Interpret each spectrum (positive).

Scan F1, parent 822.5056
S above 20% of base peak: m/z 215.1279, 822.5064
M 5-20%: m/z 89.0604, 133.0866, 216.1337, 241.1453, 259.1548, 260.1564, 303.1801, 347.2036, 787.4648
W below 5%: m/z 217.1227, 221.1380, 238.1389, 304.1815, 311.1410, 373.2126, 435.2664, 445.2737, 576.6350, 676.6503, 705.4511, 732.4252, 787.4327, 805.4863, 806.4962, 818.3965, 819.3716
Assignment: C37H76NO18+; most likely C37H72O18 as [M+NH4]+. No structure assigned. (p = 0.87). Eluted at 4.1 min.
Ranked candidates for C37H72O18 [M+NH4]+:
O=C(O)CCCCCCCC(=O)OCCOCCOCCOCCOCCOCCOCCOCCOCCOCCOCCOCCOCCOCCO (in silico), p=19%
none of these, p=81%
Fragment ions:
822.5064 C37H76NO18+ (precursor)
787.4648 C37H71O17+
435.2664 C32H35O+
347.2036 C17H31O7+
303.1801 C15H27O6+
259.1548 C13H23O5+
215.1279 C11H19O4+
89.0604 C4H9O2+

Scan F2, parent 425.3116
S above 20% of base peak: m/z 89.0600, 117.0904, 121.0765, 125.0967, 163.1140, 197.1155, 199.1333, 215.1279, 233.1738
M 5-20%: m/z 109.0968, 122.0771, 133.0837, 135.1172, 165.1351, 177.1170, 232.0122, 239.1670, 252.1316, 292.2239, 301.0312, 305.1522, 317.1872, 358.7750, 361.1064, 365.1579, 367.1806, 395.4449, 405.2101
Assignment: Likely PPG (7), CC(O)COC(C)COC(C)COC(C)COC(C)COC(C)COC(C)CO (C21H44O8, [M+H]+). A better scan would help confirm this. (p = 0.74). Eluted at 4.1 min.
Ranked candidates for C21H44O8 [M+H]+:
PPG (7), CC(O)COC(C)COC(C)COC(C)COC(C)COC(C)COC(C)CO, p=74%
none of these, p=26%
Fragment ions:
233.1738 C12H25O4+
215.1279 C11H19O4+
199.1333 C11H19O3+
135.1172 C10H15+
125.0967 C8H13O+
117.0904 C6H13O2+
89.0600 C4H9O2+ from *COC(C)CO

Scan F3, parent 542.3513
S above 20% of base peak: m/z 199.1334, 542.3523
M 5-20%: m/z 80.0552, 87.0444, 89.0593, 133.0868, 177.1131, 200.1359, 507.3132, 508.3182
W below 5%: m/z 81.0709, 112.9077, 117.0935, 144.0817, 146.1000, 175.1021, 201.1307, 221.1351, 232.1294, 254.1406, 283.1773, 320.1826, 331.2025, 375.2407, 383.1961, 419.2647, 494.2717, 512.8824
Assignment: Best ion formula, uncertain: C25H52NO11+. A better scan would help confirm this. (p = 0.57). Eluted at 4.2 min.
Fragment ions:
542.3523 C25H52NO11+ (precursor)
507.3132 C25H47O10+
199.1334 C11H19O3+
89.0593 C4H9O2+
87.0444 C4H7O2+

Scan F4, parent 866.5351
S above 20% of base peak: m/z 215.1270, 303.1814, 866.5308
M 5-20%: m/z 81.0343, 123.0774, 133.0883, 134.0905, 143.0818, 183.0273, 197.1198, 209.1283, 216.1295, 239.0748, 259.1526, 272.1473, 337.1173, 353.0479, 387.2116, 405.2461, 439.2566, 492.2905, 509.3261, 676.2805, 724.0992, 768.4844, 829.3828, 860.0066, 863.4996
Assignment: Best ion formula, uncertain: C39H80NO19+. A better scan would help confirm this. (p = 0.62). Eluted at 4.2 min.
Fragment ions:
866.5308 C39H80NO19+ (precursor)
439.2566 C23H37NO7+•
405.2461 C20H37O8+
387.2116 C30H27+
353.0479 C15H13O10+
303.1814 C15H27O6+
272.1473 C13H22NO5+
259.1526 C13H23O5+
239.0748 C8H15O8+
215.1270 C11H19O4+
197.1198 C14H15N+•
81.0343 C5H5O+

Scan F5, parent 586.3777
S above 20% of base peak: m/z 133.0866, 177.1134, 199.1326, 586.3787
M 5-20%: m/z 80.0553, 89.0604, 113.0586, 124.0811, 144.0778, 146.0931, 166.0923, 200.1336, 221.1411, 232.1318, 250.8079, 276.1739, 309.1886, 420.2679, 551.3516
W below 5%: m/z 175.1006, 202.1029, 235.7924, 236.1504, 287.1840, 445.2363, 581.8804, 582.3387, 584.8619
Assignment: Best ion formula, uncertain: C27H56NO12+. A better scan would help confirm this. (p = 0.78). Eluted at 4.2 min.
Fragment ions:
586.3787 C27H56NO12+ (precursor)
309.1886 C14H29O7+
287.1840 C15H27O5+
276.1739 C20H22N+
232.1318 C14H18NO2+
199.1326 C11H19O3+
113.0586 C6H9O2+
89.0604 C4H9O2+

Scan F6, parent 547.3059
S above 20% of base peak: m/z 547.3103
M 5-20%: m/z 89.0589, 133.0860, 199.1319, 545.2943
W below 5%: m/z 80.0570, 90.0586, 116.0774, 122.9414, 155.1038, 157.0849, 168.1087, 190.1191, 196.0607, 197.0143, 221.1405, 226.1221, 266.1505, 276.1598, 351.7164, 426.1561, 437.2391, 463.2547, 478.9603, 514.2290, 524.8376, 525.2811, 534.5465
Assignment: Fragments with one fitting formula: 89.0589 C4H9O2+. Possible markers: 89.0589 (polyethylene glycol unit). No confident formula. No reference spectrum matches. Eluted at 4.2 min.

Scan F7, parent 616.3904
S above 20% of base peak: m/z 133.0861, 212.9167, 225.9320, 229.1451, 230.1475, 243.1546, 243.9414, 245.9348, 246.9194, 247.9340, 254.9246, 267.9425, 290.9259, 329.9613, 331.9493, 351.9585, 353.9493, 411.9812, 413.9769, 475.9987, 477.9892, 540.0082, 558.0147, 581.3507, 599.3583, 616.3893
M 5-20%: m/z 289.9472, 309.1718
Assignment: Best ion formula, uncertain: C28H58NO13+. A better scan would help confirm this. Some main peaks are unassigned, so the spectrum may be mixed. Eluted at 4.2 min.

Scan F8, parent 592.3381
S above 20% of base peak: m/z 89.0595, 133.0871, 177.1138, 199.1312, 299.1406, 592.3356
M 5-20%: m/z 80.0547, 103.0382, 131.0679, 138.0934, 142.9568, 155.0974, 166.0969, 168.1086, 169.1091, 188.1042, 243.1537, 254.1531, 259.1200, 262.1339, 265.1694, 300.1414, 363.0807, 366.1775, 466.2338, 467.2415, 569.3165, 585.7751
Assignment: Tentatively Feruperin, COc1cc(C=CC=CC(=O)N2CCCCC2)ccc1O or a related isomer (C17H21NO3, [2M+NH4]+). Another ion of the same compound would help confirm this. (p = 0.54). Eluted at 4.2 min.
Fragment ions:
592.3356 C34H46N3O6+ (precursor)
467.2415 C28H35O6+
466.2338 C26H32N3O5+
265.1694 C18H21N2+
262.1339 C17H16N3+
254.1531 C17H20NO+
166.0969 C8H12N3O+
103.0382 C4H7O3+

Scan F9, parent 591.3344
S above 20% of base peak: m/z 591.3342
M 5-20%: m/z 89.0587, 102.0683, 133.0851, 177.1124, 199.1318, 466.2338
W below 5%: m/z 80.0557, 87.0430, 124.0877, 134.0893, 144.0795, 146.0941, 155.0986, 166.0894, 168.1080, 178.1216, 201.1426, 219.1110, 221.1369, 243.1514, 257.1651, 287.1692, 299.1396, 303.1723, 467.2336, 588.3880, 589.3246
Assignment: Best ion formula, uncertain: C27H52NaO12+. Another ion of the same compound would help confirm this. (p = 0.67). Eluted at 4.2 min.
Fragment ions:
591.3342 C27H52NaO12+ (precursor)
221.1369 C10H21O5+
199.1318 C11H19O3+
89.0587 C4H9O2+
87.0430 C4H7O2+

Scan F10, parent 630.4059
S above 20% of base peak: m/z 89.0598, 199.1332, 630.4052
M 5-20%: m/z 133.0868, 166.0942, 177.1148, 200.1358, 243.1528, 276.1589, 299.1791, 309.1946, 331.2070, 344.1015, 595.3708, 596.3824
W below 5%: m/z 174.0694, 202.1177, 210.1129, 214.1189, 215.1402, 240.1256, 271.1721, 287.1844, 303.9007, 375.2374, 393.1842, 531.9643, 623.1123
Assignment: C29H60NO13+; most likely C29H56O13 as [M+NH4]+. No structure assigned. A better scan would help confirm this. (p = 0.78). Eluted at 4.2 min.
Fragment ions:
630.4052 C29H60NO13+ (precursor)
595.3708 C29H55O12+
331.2070 C24H27O+
299.1791 C23H23+
287.1844 C15H27O5+
276.1589 C16H22NO3+
199.1332 C11H19O3+
89.0598 C4H9O2+

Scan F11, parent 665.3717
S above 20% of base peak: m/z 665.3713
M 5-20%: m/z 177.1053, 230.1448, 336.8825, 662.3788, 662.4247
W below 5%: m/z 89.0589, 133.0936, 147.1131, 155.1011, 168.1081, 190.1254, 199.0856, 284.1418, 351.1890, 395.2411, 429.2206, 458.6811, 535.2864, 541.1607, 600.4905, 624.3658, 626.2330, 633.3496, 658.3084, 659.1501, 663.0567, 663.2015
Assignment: Best ion formula, uncertain: C30H58NaO14+. Another ion of the same compound would help confirm this. Eluted at 4.2 min.

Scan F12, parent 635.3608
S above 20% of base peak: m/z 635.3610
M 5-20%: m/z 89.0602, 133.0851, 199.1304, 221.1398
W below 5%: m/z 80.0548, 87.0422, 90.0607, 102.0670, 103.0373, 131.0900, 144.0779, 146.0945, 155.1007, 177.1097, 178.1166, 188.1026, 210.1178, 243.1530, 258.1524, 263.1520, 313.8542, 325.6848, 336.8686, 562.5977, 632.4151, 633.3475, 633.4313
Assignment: Best ion formula, uncertain: C29H56NaO13+. Another ion of the same compound would help confirm this. Eluted at 4.3 min.

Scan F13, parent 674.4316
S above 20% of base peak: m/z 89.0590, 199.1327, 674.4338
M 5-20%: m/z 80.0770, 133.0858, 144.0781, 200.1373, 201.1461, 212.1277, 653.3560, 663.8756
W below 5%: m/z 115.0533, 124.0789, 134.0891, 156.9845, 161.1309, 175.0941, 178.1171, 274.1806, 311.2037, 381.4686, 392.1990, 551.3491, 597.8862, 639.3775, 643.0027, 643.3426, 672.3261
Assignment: C31H64NO14+; most likely C31H60O14 as [M+NH4]+. No structure assigned. A better scan would help confirm this. (p = 0.71). Eluted at 4.3 min.
Fragment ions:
674.4338 C31H64NO14+ (precursor)
274.1806 C17H24NO2+
212.1277 C11H18NO3+
199.1327 C11H19O3+
89.0590 C4H9O2+

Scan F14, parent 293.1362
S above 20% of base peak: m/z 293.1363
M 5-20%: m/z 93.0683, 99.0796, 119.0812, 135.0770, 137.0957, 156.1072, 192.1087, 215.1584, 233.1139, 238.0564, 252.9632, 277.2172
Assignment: Best ion formula, uncertain: C14H22NaO5+. A better scan would help confirm this. Eluted at 4.3 min.

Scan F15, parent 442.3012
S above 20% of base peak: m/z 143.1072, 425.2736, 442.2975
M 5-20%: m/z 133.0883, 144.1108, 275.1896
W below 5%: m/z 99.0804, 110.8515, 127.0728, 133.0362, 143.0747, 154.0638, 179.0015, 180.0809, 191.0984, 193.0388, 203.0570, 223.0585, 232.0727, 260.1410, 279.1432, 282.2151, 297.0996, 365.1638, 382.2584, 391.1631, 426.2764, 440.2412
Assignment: Likely CCCCCC(=O)OCCOCCOCCOCCOCCOCCOCCO (C20H40O9, [M+NH4]+). (p = 0.71). Eluted at 4.3 min.
Ranked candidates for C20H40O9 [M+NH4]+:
CCCCCC(=O)OCCOCCOCCOCCOCCOCCOCCO, p=71%
none of these, p=29%
Fragment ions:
442.2975 C20H44NO9+ (precursor)
425.2736 C20H41O9+
143.1072 C8H15O2+ from *CCOC(=O)CCCCC

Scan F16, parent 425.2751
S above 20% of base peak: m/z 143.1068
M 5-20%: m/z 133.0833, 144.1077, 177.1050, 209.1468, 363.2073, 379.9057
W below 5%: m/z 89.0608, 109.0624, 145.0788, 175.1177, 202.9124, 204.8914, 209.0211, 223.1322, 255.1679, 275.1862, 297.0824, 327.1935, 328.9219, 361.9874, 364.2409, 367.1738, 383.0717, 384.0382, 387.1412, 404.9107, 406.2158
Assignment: Best ion formula, uncertain: C20H41O9+. (p = 0.59). Eluted at 4.3 min.
Ranked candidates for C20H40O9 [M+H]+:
CCCCCC(=O)OCCOCCOCCOCCOCCOCCOCCO, p=10%
CCOC(=O)CCCCCOCCOCCOCCOCCOCCOCCO, p=5%
CCCCOCC1(OCCO)COCCOCCOCCOCCOCCOC1, p=4%
none of these, p=81%
Fragment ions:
275.1862 C14H27O5+
143.1068 C8H15O2+

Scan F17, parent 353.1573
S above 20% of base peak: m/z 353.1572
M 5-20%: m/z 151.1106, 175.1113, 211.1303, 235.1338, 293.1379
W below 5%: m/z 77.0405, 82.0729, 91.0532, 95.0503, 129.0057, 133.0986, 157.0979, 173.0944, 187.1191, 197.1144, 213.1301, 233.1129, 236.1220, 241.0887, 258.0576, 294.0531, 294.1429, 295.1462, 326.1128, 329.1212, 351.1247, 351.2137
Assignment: Best ion formula, uncertain: C16H26NaO7+. Eluted at 4.3 min.

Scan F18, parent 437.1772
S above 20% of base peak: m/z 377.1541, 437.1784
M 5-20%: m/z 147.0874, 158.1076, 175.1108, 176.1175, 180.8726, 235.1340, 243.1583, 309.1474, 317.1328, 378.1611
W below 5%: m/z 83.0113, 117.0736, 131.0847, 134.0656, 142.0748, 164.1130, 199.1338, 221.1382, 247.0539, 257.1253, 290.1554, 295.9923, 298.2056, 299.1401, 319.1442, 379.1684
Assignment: Best ion formula, uncertain: C20H30NaO9+. A better scan would help confirm this. Eluted at 4.3 min.

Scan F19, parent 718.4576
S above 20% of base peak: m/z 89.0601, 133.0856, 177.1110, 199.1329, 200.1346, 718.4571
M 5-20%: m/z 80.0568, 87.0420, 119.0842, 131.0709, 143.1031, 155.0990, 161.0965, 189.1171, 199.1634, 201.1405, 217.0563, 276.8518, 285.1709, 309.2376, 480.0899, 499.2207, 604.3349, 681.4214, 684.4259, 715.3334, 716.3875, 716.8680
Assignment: Best ion formula, uncertain: C33H68NO15+. A better scan would help confirm this. (p = 0.81). Eluted at 4.3 min.
Fragment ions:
718.4571 C33H68NO15+ (precursor)
285.1709 C15H25O5+
217.0563 C5H13O9+
199.1329 C11H19O3+
161.0965 C11H13O+
131.0709 C6H11O3+
89.0601 C4H9O2+

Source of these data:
Species: Homo sapiens
Instrument: maXis impact HD
Preparation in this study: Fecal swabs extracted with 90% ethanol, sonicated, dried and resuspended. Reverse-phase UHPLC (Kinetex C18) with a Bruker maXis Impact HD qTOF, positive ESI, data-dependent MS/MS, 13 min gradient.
Sample: extract: 90% ethanol-water; method: reverse-phase C18 LC-MS, maXis Impact HD qTOF; material: stool (fecal swab)
Study: American Gut Phase 1 - Metabolomics
Repository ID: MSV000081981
